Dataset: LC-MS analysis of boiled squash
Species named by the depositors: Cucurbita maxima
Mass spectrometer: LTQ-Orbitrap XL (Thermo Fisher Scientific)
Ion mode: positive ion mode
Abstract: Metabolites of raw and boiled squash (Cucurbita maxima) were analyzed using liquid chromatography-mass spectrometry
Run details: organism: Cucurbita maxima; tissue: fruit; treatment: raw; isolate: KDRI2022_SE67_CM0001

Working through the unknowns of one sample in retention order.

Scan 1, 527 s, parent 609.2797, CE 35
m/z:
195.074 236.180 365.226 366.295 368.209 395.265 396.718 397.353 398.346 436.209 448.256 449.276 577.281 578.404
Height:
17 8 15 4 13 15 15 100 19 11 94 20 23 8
Tentative composition C33H41N2O9+. A better scan would help confirm this.

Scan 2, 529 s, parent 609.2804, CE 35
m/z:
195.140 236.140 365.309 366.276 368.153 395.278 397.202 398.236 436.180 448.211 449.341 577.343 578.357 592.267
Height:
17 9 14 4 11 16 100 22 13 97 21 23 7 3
Tentatively Reserpine, COC(=O)C1C2CC3c4[nH]c5cc(OC)ccc5c4CCN3CC2CC(OC(=O)c2cc(OC)c(OC)c(OC)c2)C1OC (C33H40N2O9, [M+H]+). A better scan would help confirm this. Estimated probability 0.56.
Structure candidates for C33H40N2O9 [M+H]+, most likely first: Reserpine, COC(=O)C1C2CC3c4[nH]c5cc(OC)ccc5c4CCN3CC2CC(OC(=O)c2cc(OC)c(OC)c(OC)c2)C1OC: 0.56 | Methoserpidine, COC(=O)C1C2CC3c4[nH]c5ccc(OC)cc5c4CCN3CC2CC(OC(=O)c2cc(OC)c(OC)c(OC)c2)C1OC: 0.11 | other: 0.33
Peaks: m/z 195.140 C12H19O2+ | m/z 397.202 C24H29O5+ | m/z 448.211 C27H30NO5+

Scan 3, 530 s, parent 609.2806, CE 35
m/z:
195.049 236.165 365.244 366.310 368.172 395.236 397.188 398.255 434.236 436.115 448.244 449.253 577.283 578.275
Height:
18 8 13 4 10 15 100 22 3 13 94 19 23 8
Tentatively Reserpine, COC(=O)C1C2CC3c4[nH]c5cc(OC)ccc5c4CCN3CC2CC(OC(=O)c2cc(OC)c(OC)c(OC)c2)C1OC (C33H40N2O9, [M+H]+). A better scan would help confirm this. Estimated probability 0.52.
Structure candidates for C33H40N2O9 [M+H]+, most likely first: Reserpine, COC(=O)C1C2CC3c4[nH]c5cc(OC)ccc5c4CCN3CC2CC(OC(=O)c2cc(OC)c(OC)c(OC)c2)C1OC: 0.52 | Methoserpidine, COC(=O)C1C2CC3c4[nH]c5ccc(OC)cc5c4CCN3CC2CC(OC(=O)c2cc(OC)c(OC)c(OC)c2)C1OC: 0.19 | COc1ccc2c3c([nH]c2c1)C1CC2C(CC(OC(=O)c4cc(OC)c(OC)c(OC)c4)C(OC)C2OC(C)=O)CN1CC3: 0.03 | other: 0.26
Peaks: m/z 195.049 C6H11O7+ | m/z 236.165 C14H22NO2+ | m/z 365.244 C20H33N2O4+ | m/z 368.172 C18H26NO7+

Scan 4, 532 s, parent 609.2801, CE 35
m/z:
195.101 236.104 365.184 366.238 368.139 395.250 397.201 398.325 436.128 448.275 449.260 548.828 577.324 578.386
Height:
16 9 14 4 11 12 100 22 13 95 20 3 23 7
Tentatively Reserpine, COC(=O)C1C2CC3c4[nH]c5cc(OC)ccc5c4CCN3CC2CC(OC(=O)c2cc(OC)c(OC)c(OC)c2)C1OC (C33H40N2O9, [M+H]+). A better scan would help confirm this. Estimated probability 0.55.
Structure candidates for C33H40N2O9 [M+H]+, most likely first: Reserpine, COC(=O)C1C2CC3c4[nH]c5cc(OC)ccc5c4CCN3CC2CC(OC(=O)c2cc(OC)c(OC)c(OC)c2)C1OC: 0.55 | Methoserpidine, COC(=O)C1C2CC3c4[nH]c5ccc(OC)cc5c4CCN3CC2CC(OC(=O)c2cc(OC)c(OC)c(OC)c2)C1OC: 0.11 | other: 0.34
Peaks: m/z 195.101 C11H15O3+ | m/z 395.250 C28H31N2+ | m/z 449.260 C31H33N2O+

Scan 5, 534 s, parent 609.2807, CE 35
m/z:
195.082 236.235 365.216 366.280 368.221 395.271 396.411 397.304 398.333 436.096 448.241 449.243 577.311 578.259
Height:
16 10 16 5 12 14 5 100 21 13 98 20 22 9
Tentative composition C33H41N2O9+. A better scan would help confirm this.

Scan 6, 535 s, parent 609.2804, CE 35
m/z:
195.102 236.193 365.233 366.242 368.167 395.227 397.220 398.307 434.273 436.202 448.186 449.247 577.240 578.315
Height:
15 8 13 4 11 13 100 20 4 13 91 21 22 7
Tentative composition C33H41N2O9+. Estimated probability 0.65.
Peaks: m/z 195.102 C11H15O3+ | m/z 365.233 C21H33O5+

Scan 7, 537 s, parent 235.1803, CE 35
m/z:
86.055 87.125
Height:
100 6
Tentative composition C14H23N2O+. Some main peaks are unassigned, so the spectrum may be mixed.

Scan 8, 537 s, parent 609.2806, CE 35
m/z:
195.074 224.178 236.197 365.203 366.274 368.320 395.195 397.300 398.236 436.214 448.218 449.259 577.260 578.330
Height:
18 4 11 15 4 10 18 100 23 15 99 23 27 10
Tentative composition C33H41N2O9+. A better scan would help confirm this. Estimated probability 0.79.
Peaks: m/z 395.195 C23H27N2O4+ | m/z 436.214 C26H30NO5+ | m/z 449.259 C31H33N2O+ | m/z 577.260 C32H37N2O8+

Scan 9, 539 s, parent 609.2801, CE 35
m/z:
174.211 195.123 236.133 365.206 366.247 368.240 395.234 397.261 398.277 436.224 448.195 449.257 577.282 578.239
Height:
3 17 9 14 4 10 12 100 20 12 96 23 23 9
Tentatively Reserpine, COC(=O)C1C2CC3c4[nH]c5cc(OC)ccc5c4CCN3CC2CC(OC(=O)c2cc(OC)c(OC)c(OC)c2)C1OC (C33H40N2O9, [M+H]+). Estimated probability 0.62.
Structure candidates for C33H40N2O9 [M+H]+, most likely first: Reserpine, COC(=O)C1C2CC3c4[nH]c5cc(OC)ccc5c4CCN3CC2CC(OC(=O)c2cc(OC)c(OC)c(OC)c2)C1OC: 0.62 | Methoserpidine, COC(=O)C1C2CC3c4[nH]c5ccc(OC)cc5c4CCN3CC2CC(OC(=O)c2cc(OC)c(OC)c(OC)c2)C1OC: 0.11 | other: 0.27
Peaks: m/z 195.123 C8H19O5+ | m/z 365.206 C19H29N2O5+ | m/z 578.239 C32H36NO9+

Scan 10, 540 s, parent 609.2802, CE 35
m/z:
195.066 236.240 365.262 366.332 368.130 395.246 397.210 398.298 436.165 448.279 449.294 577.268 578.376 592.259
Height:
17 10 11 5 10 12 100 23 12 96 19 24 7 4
Tentatively Reserpine, COC(=O)C1C2CC3c4[nH]c5cc(OC)ccc5c4CCN3CC2CC(OC(=O)c2cc(OC)c(OC)c(OC)c2)C1OC (C33H40N2O9, [M+H]+). Estimated probability 0.56.
Structure candidates for C33H40N2O9 [M+H]+, most likely first: Reserpine, COC(=O)C1C2CC3c4[nH]c5cc(OC)ccc5c4CCN3CC2CC(OC(=O)c2cc(OC)c(OC)c(OC)c2)C1OC: 0.56 | Methoserpidine, COC(=O)C1C2CC3c4[nH]c5ccc(OC)cc5c4CCN3CC2CC(OC(=O)c2cc(OC)c(OC)c(OC)c2)C1OC: 0.16 | other: 0.28
Peaks: m/z 195.066 C10H11O4+ | m/z 397.210 C23H29N2O4+

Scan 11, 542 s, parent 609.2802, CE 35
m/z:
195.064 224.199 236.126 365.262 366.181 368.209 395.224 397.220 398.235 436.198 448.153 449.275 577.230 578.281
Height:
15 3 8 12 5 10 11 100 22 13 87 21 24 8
Tentatively Reserpine, COC(=O)C1C2CC3c4[nH]c5cc(OC)ccc5c4CCN3CC2CC(OC(=O)c2cc(OC)c(OC)c(OC)c2)C1OC (C33H40N2O9, [M+H]+). A better scan would help confirm this. Estimated probability 0.58.
Structure candidates for C33H40N2O9 [M+H]+, most likely first: Reserpine, COC(=O)C1C2CC3c4[nH]c5cc(OC)ccc5c4CCN3CC2CC(OC(=O)c2cc(OC)c(OC)c(OC)c2)C1OC: 0.58 | Methoserpidine, COC(=O)C1C2CC3c4[nH]c5ccc(OC)cc5c4CCN3CC2CC(OC(=O)c2cc(OC)c(OC)c(OC)c2)C1OC: 0.09 | other: 0.33
Peaks: m/z 195.064 C10H11O4+ | m/z 368.209 C19H30NO6+ | m/z 436.198 C22H30NO8+

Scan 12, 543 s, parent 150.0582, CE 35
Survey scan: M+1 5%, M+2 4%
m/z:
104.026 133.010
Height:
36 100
Tentative composition C5H12NO2S+. A better scan would help confirm this. Some main peaks are unassigned, so the spectrum may be mixed.

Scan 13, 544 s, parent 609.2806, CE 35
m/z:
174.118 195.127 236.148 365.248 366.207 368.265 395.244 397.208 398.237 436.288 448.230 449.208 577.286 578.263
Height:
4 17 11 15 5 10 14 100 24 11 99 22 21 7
Tentatively Reserpine, COC(=O)C1C2CC3c4[nH]c5cc(OC)ccc5c4CCN3CC2CC(OC(=O)c2cc(OC)c(OC)c(OC)c2)C1OC (C33H40N2O9, [M+H]+). Estimated probability 0.56.
Structure candidates for C33H40N2O9 [M+H]+, most likely first: Reserpine, COC(=O)C1C2CC3c4[nH]c5cc(OC)ccc5c4CCN3CC2CC(OC(=O)c2cc(OC)c(OC)c(OC)c2)C1OC: 0.56 | Methoserpidine, COC(=O)C1C2CC3c4[nH]c5ccc(OC)cc5c4CCN3CC2CC(OC(=O)c2cc(OC)c(OC)c(OC)c2)C1OC: 0.07 | other: 0.37
Peaks: m/z 236.148 C10H22NO5+ | m/z 365.248 C25H33O2+ | m/z 366.207 C23H28NO3+

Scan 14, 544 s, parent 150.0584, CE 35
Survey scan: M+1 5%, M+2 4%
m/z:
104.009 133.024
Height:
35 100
Tentative composition C5H12NO2S+. A better scan would help confirm this. Some main peaks are unassigned, so the spectrum may be mixed.

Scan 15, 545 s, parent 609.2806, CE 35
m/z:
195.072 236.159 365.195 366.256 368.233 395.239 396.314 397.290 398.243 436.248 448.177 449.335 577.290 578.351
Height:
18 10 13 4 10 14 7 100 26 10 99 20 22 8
Tentatively Reserpine, COC(=O)C1C2CC3c4[nH]c5cc(OC)ccc5c4CCN3CC2CC(OC(=O)c2cc(OC)c(OC)c(OC)c2)C1OC (C33H40N2O9, [M+H]+). A better scan would help confirm this. Estimated probability 0.52.
Structure candidates for C33H40N2O9 [M+H]+, most likely first: Reserpine, COC(=O)C1C2CC3c4[nH]c5cc(OC)ccc5c4CCN3CC2CC(OC(=O)c2cc(OC)c(OC)c(OC)c2)C1OC: 0.52 | Methoserpidine, COC(=O)C1C2CC3c4[nH]c5ccc(OC)cc5c4CCN3CC2CC(OC(=O)c2cc(OC)c(OC)c(OC)c2)C1OC: 0.12 | other: 0.36
Peaks: m/z 397.290 C30H37+ | m/z 436.248 C27H34NO4+ | m/z 448.177 C26H26NO6+

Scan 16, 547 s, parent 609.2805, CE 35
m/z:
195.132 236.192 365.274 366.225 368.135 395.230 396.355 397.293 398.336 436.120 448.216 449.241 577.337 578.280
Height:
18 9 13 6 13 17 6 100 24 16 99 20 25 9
Tentatively Reserpine, COC(=O)C1C2CC3c4[nH]c5cc(OC)ccc5c4CCN3CC2CC(OC(=O)c2cc(OC)c(OC)c(OC)c2)C1OC (C33H40N2O9, [M+H]+). A better scan would help confirm this. Estimated probability 0.54.
Structure candidates for C33H40N2O9 [M+H]+, most likely first: Reserpine, COC(=O)C1C2CC3c4[nH]c5cc(OC)ccc5c4CCN3CC2CC(OC(=O)c2cc(OC)c(OC)c(OC)c2)C1OC: 0.54 | Methoserpidine, COC(=O)C1C2CC3c4[nH]c5ccc(OC)cc5c4CCN3CC2CC(OC(=O)c2cc(OC)c(OC)c(OC)c2)C1OC: 0.07 | other: 0.39
Peaks: m/z 368.135 C17H22NO8+ | m/z 397.293 C30H37+

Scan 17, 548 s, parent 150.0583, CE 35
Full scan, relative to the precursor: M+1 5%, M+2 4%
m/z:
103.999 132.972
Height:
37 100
Tentative composition C5H12NO2S+. A better scan would help confirm this. Some main peaks are unassigned, so the spectrum may be mixed.

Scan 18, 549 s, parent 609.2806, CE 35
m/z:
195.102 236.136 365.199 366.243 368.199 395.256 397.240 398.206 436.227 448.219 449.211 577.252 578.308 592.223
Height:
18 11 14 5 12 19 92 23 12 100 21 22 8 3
Tentatively Reserpine, COC(=O)C1C2CC3c4[nH]c5cc(OC)ccc5c4CCN3CC2CC(OC(=O)c2cc(OC)c(OC)c(OC)c2)C1OC (C33H40N2O9, [M+H]+). A better scan would help confirm this. Estimated probability 0.58.
Structure candidates for C33H40N2O9 [M+H]+, most likely first: Reserpine, COC(=O)C1C2CC3c4[nH]c5cc(OC)ccc5c4CCN3CC2CC(OC(=O)c2cc(OC)c(OC)c(OC)c2)C1OC: 0.58 | other: 0.42
Peaks: m/z 195.102 C11H15O3+ | m/z 366.243 C24H32NO2+ | m/z 368.199 C26H26NO+ | m/z 436.227 C30H30NO2+ | m/z 577.252 C32H37N2O8+

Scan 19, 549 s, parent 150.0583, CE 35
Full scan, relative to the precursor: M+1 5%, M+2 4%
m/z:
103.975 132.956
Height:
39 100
Tentative composition C5H12NO2S+. A better scan would help confirm this. Some main peaks are unassigned, so the spectrum may be mixed.

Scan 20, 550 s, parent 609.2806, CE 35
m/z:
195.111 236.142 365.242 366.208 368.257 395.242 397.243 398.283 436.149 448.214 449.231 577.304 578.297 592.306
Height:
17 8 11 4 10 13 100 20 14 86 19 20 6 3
Tentative composition C33H41N2O9+. A better scan would help confirm this. Estimated probability 0.75.
Peaks: m/z 195.111 C10H15N2O2+ | m/z 236.142 C17H18N+ | m/z 365.242 C20H33N2O4+ | m/z 368.257 C24H34NO2+ | m/z 398.283 C29H36N+ | m/z 448.214 C27H30NO5+

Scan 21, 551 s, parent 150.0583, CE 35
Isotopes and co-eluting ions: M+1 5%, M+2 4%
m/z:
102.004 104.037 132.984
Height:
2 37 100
Tentative composition C5H12NO2S+. A better scan would help confirm this. Some main peaks are unassigned, so the spectrum may be mixed.

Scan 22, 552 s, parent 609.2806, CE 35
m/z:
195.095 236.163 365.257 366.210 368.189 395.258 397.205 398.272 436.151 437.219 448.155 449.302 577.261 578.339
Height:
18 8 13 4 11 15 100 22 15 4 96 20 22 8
Tentatively Reserpine, COC(=O)C1C2CC3c4[nH]c5cc(OC)ccc5c4CCN3CC2CC(OC(=O)c2cc(OC)c(OC)c(OC)c2)C1OC (C33H40N2O9, [M+H]+). Estimated probability 0.60.
Structure candidates for C33H40N2O9 [M+H]+, most likely first: Reserpine, COC(=O)C1C2CC3c4[nH]c5cc(OC)ccc5c4CCN3CC2CC(OC(=O)c2cc(OC)c(OC)c(OC)c2)C1OC: 0.60 | Methoserpidine, COC(=O)C1C2CC3c4[nH]c5ccc(OC)cc5c4CCN3CC2CC(OC(=O)c2cc(OC)c(OC)c(OC)c2)C1OC: 0.10 | other: 0.30
Peaks: m/z 236.163 C14H22NO2+ | m/z 449.302 C30H41O3+

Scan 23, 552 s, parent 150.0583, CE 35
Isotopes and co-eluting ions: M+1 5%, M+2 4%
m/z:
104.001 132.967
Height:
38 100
Tentative composition C5H12NO2S+. A better scan would help confirm this. Some main peaks are unassigned, so the spectrum may be mixed.

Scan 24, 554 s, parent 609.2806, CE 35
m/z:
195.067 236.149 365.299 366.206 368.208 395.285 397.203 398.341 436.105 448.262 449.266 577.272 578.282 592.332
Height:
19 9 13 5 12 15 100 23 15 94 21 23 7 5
Tentatively Reserpine, COC(=O)C1C2CC3c4[nH]c5cc(OC)ccc5c4CCN3CC2CC(OC(=O)c2cc(OC)c(OC)c(OC)c2)C1OC (C33H40N2O9, [M+H]+). A better scan would help confirm this. Estimated probability 0.56.
Structure candidates for C33H40N2O9 [M+H]+, most likely first: Reserpine, COC(=O)C1C2CC3c4[nH]c5cc(OC)ccc5c4CCN3CC2CC(OC(=O)c2cc(OC)c(OC)c(OC)c2)C1OC: 0.56 | Methoserpidine, COC(=O)C1C2CC3c4[nH]c5ccc(OC)cc5c4CCN3CC2CC(OC(=O)c2cc(OC)c(OC)c(OC)c2)C1OC: 0.07 | other: 0.37
Peaks: m/z 236.149 C10H22NO5+ | m/z 366.206 C23H28NO3+ | m/z 368.208 C19H30NO6+ | m/z 397.203 C24H29O5+ | m/z 436.105 C23H18NO8+ | m/z 448.262 C32H34NO+

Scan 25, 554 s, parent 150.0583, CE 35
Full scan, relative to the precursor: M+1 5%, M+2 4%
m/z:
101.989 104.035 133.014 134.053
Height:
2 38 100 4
Tentative composition C5H12NO2S+. A better scan would help confirm this. Some main peaks are unassigned, so the spectrum may be mixed.

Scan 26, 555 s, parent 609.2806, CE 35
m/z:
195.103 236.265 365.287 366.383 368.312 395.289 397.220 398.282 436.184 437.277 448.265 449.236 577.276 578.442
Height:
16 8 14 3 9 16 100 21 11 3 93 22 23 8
Tentative composition C33H41N2O9+. Estimated probability 0.66.
Peaks: m/z 195.103 C11H15O3+ | m/z 365.287 C26H37O+ | m/z 398.282 C29H36N+ | m/z 448.265 C32H34NO+

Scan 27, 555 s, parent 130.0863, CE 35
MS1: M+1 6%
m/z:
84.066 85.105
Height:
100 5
Tentative composition C6H12NO2+. Some main peaks are unassigned, so the spectrum may be mixed.

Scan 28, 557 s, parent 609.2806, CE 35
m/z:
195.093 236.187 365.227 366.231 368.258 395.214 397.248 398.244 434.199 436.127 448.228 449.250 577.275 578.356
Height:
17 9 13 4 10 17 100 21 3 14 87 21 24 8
Tentatively Reserpine, COC(=O)C1C2CC3c4[nH]c5cc(OC)ccc5c4CCN3CC2CC(OC(=O)c2cc(OC)c(OC)c(OC)c2)C1OC (C33H40N2O9, [M+H]+). A better scan would help confirm this. Estimated probability 0.56.
Structure candidates for C33H40N2O9 [M+H]+, most likely first: Reserpine, COC(=O)C1C2CC3c4[nH]c5cc(OC)ccc5c4CCN3CC2CC(OC(=O)c2cc(OC)c(OC)c(OC)c2)C1OC: 0.56 | Methoserpidine, COC(=O)C1C2CC3c4[nH]c5ccc(OC)cc5c4CCN3CC2CC(OC(=O)c2cc(OC)c(OC)c(OC)c2)C1OC: 0.07 | other: 0.37
Peaks: m/z 195.093 C13H11N2+ | m/z 236.187 C11H26NO4+ | m/z 368.258 C24H34NO2+ | m/z 397.248 C24H33N2O3+ | m/z 448.228 C31H30NO2+

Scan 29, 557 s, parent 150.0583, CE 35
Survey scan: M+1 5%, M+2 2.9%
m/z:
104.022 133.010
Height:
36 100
Tentative composition C5H12NO2S+. A better scan would help confirm this. Some main peaks are unassigned, so the spectrum may be mixed.
